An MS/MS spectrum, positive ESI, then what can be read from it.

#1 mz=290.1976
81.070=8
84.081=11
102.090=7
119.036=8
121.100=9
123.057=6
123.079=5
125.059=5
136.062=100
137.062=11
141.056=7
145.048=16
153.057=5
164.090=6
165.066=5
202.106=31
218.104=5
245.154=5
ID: Low-mass fragments fit 136.062 C5H6N5+, 119.036 C5H3N4+, 84.081 C5H10N+, 81.070 C6H9+. It comes off at 0.3 min.

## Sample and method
Source: Paecilomyces inflatus
Acquired on: impact HD
Preparation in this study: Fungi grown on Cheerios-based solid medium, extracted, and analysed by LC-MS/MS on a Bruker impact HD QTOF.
Material: fungal culture extract
Medium: Cheerios-based medium
Data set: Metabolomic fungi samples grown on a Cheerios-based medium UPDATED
Keywords: Metabolomic, fungi, Microbes, Cheerios
MassIVE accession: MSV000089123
